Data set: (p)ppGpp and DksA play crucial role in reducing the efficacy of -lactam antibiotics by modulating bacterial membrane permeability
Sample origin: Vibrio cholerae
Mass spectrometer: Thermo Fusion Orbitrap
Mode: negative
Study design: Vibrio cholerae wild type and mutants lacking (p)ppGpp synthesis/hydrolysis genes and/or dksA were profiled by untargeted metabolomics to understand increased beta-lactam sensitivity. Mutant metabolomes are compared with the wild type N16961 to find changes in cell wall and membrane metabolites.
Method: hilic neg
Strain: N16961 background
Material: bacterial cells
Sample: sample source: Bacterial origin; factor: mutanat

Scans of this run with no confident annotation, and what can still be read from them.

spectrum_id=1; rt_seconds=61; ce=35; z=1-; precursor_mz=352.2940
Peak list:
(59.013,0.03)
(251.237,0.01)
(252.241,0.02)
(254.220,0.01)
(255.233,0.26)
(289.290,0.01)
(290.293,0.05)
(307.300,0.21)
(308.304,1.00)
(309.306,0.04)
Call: Composition C22H39O3-; not identified further. What was isolated is the M+1 isotope of that ion.

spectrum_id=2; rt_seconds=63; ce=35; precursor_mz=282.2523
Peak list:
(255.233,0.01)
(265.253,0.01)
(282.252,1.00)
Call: Tentative composition C18H33O2-. What was isolated is the M+1 isotope of that ion.

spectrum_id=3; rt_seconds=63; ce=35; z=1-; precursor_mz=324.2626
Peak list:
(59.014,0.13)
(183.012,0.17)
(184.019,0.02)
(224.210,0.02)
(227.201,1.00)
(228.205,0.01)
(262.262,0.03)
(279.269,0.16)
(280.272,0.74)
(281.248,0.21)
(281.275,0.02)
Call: Ion C20H35O3-, likely [M-H]- of C20H36O3; structure open. What was isolated is the M+1 isotope of that ion.

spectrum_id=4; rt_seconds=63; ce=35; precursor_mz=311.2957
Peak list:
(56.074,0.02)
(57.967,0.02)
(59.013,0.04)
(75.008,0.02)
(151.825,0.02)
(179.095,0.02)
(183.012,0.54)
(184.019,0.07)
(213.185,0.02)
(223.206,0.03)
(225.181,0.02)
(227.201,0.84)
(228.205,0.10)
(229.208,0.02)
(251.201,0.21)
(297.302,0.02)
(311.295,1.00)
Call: Tentative composition C20H39O2-. The spectrum may be mixed.

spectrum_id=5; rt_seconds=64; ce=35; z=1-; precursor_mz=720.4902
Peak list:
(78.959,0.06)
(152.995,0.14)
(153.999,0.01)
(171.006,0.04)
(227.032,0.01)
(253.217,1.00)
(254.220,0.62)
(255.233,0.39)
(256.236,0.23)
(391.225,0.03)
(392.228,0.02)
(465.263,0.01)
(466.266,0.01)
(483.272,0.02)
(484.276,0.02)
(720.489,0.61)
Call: Tentative composition C38H72O10P-.

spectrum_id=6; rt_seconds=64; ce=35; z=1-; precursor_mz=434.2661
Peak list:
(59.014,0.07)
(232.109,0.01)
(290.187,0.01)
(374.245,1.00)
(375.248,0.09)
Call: Ion C23H36N3O5-, likely [M+CH3COO]- of C21H33N3O3; structure open.

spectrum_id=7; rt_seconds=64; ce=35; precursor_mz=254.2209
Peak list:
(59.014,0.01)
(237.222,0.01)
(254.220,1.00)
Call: Tentative composition C16H29O2-. What was isolated is the M+1 isotope of that ion.

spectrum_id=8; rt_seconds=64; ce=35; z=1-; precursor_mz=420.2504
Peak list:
(290.187,0.01)
(374.244,1.00) "C21H32N3O3-"
(375.248,0.10)
Call: Tentative composition C22H34N3O5-. Likely class: Benzene and substituted derivatives.
